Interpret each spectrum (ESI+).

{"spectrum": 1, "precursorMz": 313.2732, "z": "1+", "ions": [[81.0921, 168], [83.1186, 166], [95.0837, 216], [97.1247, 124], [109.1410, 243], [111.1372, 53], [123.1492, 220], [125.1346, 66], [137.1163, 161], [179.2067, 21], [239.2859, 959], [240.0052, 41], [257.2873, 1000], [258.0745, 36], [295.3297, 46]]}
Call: The ion is C19H37O3+. This scan alone may not settle the call. Much of the strong signal is not assigned to this ion. Elutes at 63.6 min.

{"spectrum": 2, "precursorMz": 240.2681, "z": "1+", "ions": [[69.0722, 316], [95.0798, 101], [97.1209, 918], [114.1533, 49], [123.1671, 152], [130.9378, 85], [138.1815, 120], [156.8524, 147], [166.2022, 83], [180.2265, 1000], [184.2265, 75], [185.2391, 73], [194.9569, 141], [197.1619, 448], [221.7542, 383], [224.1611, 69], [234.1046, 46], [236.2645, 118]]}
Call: The ion is C16H34N+. This scan alone may not settle the call. Much of the strong signal is not assigned to this ion. Elutes at 63.9 min.

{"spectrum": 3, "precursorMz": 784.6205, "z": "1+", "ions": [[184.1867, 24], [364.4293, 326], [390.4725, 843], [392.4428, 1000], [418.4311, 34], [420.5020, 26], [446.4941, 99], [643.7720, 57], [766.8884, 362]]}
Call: The ion is C45H87NO7P+. This scan alone may not settle the call. Much of the strong signal is not assigned to this ion. Elutes at 64.0 min.

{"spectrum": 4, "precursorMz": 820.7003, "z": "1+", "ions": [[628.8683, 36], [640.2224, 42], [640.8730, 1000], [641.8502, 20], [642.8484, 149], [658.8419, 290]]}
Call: The ion is C50H94NO7+. This scan alone may not settle the call. Much of the strong signal is not assigned to this ion. Elutes at 63.9 min.

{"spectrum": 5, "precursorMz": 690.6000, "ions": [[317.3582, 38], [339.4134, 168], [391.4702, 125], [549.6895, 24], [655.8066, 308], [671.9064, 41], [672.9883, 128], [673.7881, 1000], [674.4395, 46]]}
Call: The ion is C43H80NO5+. This scan alone may not settle the call. Much of the strong signal is not assigned to this ion. Elutes at 63.5 min.

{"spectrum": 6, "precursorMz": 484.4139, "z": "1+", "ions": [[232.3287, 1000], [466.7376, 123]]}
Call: Tentative composition C32H54NO2+. This scan alone may not settle the call. Elutes at 64.0 min.

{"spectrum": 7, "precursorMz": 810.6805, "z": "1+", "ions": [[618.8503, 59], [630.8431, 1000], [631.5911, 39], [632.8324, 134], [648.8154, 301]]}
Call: The ion is C48H92NO8+. This scan alone may not settle the call. Much of the strong signal is not assigned to this ion. Elutes at 63.4 min.

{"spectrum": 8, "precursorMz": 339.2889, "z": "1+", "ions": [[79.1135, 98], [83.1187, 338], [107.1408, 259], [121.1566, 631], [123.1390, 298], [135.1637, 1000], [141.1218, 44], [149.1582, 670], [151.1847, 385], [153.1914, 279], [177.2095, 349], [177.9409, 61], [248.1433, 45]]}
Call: The ion is C21H39O3+. This scan alone may not settle the call. Much of the strong signal is not assigned to this ion. Elutes at 63.8 min.

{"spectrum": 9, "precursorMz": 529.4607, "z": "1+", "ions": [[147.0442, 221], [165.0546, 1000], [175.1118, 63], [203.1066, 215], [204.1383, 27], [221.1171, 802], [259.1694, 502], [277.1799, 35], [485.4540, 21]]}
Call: [M+H]+ of C35H60O3; a weak lead is CCCCCCCCCCCCCCCCCCOC(=O)C=Cc1cc(C(C)(C)C)c(O)c(C(C)(C)C)c1 or something close to it. Class: Fatty Acyls. Elutes at 63.7 min.
Ranked candidates for C35H60O3 [M+H]+: 0.70 CCCCCCCCCCCCCCCCCCOC(=O)C=Cc1cc(C(C)(C)C)c(O)c(C(C)(C)C)c1 | 0.30 not listed

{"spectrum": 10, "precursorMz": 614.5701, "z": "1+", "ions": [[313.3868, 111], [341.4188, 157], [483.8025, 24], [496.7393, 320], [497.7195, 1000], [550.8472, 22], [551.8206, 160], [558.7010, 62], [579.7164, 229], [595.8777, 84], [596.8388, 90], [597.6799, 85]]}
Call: Tentative composition C37H76NO5+. Another ion of the same compound would help confirm this. Much of the strong signal is not assigned to this ion. Elutes at 63.8 min.

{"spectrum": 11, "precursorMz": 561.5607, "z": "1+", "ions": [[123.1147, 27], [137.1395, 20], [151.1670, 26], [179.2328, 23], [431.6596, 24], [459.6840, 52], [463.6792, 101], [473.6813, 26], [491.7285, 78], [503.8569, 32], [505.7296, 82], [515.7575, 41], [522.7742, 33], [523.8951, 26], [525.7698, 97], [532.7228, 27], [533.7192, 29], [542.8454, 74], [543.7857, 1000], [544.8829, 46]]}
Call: Tentative composition C38H73O2+. This scan alone may not settle the call. Elutes at 63.7 min.

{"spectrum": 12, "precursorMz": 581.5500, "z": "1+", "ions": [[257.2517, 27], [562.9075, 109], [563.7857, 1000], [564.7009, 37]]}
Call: Tentative composition C37H73O4+. This scan alone may not settle the call. Elutes at 64.0 min.

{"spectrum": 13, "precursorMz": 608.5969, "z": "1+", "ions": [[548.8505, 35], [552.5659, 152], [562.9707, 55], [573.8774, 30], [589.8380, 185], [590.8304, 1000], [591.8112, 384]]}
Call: Tentative composition C39H78NO3+. Elutes at 63.4 min.

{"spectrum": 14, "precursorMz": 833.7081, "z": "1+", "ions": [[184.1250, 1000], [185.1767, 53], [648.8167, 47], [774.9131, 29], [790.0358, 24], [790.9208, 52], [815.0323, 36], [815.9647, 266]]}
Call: Tentative composition C47H98N2O7P+. This scan alone may not settle the call. Elutes at 63.7 min.

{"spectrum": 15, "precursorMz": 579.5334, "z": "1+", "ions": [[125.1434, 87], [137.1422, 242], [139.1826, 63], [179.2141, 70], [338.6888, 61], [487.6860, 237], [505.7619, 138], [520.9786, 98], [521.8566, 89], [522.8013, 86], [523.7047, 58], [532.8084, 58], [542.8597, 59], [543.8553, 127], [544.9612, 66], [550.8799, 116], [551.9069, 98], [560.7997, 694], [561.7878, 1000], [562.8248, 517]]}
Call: The ion is C37H71O4+. This scan alone may not settle the call. Elutes at 63.8 min.

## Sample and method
Organism or sample type: Homo sapiens
Mass spectrometer: LTQ Orbitrap Velos
Treatment: icMERS-CoV infection
Method: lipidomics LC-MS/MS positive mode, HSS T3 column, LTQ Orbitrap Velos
Material: primary human airway epithelial cells
Time: 48 h
Title: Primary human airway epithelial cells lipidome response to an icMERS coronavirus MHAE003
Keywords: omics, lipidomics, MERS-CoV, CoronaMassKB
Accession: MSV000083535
